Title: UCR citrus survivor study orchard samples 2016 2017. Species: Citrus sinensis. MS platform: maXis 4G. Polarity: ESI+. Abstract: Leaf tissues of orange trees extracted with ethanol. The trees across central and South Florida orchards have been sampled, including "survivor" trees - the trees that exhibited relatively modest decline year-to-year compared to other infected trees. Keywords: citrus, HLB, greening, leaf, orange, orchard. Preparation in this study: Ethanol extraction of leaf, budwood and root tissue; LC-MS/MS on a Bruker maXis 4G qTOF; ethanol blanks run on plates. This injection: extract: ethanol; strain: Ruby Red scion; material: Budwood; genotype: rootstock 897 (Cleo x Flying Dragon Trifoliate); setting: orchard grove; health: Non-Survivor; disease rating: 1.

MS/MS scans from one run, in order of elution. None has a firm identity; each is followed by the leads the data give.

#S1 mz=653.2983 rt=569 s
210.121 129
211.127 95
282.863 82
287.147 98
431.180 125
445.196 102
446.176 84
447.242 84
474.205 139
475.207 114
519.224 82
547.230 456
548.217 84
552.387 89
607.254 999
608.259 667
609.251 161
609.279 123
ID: The ion is C37H41N4O7+. A better scan would help confirm this.

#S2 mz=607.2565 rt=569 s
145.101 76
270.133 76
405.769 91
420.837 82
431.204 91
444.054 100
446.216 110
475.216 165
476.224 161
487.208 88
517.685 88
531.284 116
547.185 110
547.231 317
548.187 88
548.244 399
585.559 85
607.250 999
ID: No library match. Formula: undetermined. Precursor loses C5H8O4 to 475.216. By mass alone: 145.101 C11H13+.

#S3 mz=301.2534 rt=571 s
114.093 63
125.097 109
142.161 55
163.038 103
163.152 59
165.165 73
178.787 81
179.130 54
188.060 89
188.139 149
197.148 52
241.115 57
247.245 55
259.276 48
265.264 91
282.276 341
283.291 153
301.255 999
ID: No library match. Formula: undetermined. By mass alone: 165.165 C12H21+, 125.097 C8H13O+.

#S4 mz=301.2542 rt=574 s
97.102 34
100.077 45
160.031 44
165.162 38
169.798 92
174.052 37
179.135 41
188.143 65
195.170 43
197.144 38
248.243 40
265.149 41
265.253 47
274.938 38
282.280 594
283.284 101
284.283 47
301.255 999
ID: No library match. Formula: undetermined. By mass alone: 100.077 C5H10NO+, 97.102 C7H13+.

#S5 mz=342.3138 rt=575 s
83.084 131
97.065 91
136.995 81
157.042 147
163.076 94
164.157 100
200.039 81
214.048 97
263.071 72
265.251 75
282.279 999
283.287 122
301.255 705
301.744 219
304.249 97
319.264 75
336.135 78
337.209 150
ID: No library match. Formula: undetermined. By mass alone: 97.065 C6H9O+.

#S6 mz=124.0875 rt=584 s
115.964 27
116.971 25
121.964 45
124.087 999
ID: Best ion formula, uncertain: C6H10N3+.

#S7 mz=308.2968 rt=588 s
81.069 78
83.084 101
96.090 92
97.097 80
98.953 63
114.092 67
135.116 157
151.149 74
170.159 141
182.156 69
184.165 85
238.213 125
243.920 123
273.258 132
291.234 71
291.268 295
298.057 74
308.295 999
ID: Best ion formula, uncertain: C20H38NO+. A better scan would help confirm this.

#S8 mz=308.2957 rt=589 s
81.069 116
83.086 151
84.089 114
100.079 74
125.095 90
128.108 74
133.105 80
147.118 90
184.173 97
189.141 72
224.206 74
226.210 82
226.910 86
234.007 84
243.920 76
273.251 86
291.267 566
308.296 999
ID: Best ion formula, uncertain: C20H38NO+.

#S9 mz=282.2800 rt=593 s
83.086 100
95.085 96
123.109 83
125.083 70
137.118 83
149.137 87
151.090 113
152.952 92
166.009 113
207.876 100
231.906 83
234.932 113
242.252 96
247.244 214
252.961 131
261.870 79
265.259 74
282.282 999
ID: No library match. Formula: undetermined. Precursor loses H2O + NH3 to 247.244. By mass alone: 83.086 C6H11+.

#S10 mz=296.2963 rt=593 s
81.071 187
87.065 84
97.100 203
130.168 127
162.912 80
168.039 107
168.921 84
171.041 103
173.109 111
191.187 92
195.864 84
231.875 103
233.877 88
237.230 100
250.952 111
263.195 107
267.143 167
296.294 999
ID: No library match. Formula: undetermined.

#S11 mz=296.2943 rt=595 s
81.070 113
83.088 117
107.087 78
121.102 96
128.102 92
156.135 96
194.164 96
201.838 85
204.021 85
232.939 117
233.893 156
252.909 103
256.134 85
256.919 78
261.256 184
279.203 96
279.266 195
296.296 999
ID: Best ion formula, uncertain: C19H38NO+. A better scan would help confirm this.

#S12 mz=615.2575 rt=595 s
327.217 47
337.124 54 C24H17O2+
398.872 54
425.995 49
451.466 64
460.270 52
505.695 43
523.205 45
524.213 54
539.244 999
540.245 217
541.249 148
555.403 45
584.689 50
593.270 52
612.416 47
612.932 54
615.252 269 precursor
ID: Best ion formula, uncertain: C34H40NaO9+. A better scan would help confirm this.

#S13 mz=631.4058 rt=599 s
111.044 53 C6H7O2+
169.083 47
227.130 44
241.217 999 C15H29O2+
242.219 125
245.141 360
246.147 98
373.186 42
427.316 205
428.310 75
431.224 87
555.378 55 C27H55O11+
613.398 192 C33H57O10+
ID: Best ion formula, uncertain: C33H59O11+. Another ion of the same compound would help confirm this.

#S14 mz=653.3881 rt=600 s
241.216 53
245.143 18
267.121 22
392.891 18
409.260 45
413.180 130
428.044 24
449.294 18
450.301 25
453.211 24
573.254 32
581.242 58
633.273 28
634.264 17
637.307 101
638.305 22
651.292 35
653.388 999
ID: The ion is C33H58NaO11+. A better scan would help confirm this.

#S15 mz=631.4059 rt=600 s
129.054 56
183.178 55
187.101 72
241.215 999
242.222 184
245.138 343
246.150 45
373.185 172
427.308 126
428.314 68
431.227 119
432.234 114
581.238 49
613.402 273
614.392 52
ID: Best ion formula, uncertain: C33H59O11+. Another ion of the same compound would help confirm this.

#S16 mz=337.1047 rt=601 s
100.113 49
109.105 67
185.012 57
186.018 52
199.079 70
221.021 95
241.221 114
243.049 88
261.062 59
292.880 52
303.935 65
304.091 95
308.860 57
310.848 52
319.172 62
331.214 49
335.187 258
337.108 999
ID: Best ion formula, uncertain: C18H18NaO5+. A better scan would help confirm this.

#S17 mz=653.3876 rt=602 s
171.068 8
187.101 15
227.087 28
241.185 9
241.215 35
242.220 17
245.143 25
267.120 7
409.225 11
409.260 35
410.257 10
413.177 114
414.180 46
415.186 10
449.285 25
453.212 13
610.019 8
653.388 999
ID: The ion is C33H58NaO11+. A better scan would help confirm this.

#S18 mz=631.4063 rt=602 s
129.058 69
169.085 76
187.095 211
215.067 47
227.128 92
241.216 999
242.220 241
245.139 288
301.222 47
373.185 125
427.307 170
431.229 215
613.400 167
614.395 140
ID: The ion is C33H59O11+. Another ion of the same compound would help confirm this.

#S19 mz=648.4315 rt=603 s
111.045 60 C6H7O2+
129.053 57
169.047 58
169.088 71
187.091 122
227.088 69
241.217 999 C15H29O2+
242.218 100
245.140 398 C12H21O5+
246.150 51 C15H20NO2+
373.189 181
413.178 340
427.306 263 C24H43O6+
428.313 98
431.227 126
449.285 66
613.394 230
648.436 166 precursor
ID: C33H62NO11+; most likely C33H58O11 as [M+NH4]+. No structure assigned. Another ion of the same compound would help confirm this.

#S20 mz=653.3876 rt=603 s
169.087 7 C9H13O3+
187.097 6 C9H15O4+
227.090 26 C9H16NaO5+
241.218 61 C15H29O2+
242.220 9
245.136 16 C10H22NaO5+
267.122 25 C12H20NaO5+
337.101 7
409.258 41 C21H38NaO6+
410.259 9
413.178 125
414.184 22
415.186 6
449.286 17
453.213 17 C21H34NaO9+
454.222 8
615.386 6
653.387 999 precursor
ID: C33H58NaO11+; most likely C33H58O11 as [M+Na]+. No structure assigned. Likely class: Carboxylic acids and derivatives.

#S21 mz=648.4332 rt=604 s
169.085 173
187.096 200
227.089 131
227.127 94
241.217 999 C15H29O2+
242.220 240
245.139 367 C12H21O5+
337.112 101
373.188 214 C18H29O8+
409.257 101
413.179 403
427.306 396 C24H43O6+
428.309 79
431.230 156 C21H35O9+
449.290 133
613.393 176
614.394 75
648.436 222 precursor
ID: C33H62NO11+; most likely C33H58O11 as [M+NH4]+. No structure assigned. Another ion of the same compound would help confirm this.

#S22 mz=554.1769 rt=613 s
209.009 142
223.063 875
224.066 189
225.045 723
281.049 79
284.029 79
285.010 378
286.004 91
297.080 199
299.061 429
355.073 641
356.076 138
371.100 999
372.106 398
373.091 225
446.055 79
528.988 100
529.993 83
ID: Likely siloxane background ion.

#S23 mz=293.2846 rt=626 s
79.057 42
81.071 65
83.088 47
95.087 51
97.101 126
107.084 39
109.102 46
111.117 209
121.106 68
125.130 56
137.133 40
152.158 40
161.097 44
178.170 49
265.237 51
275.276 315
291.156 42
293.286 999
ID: The ion is C20H37O+.

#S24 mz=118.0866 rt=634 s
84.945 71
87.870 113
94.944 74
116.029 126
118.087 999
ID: The ion is C5H12NO2+.

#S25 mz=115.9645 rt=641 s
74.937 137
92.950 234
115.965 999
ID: Likely inorganic or metal-containing ion. A better scan would help confirm this.
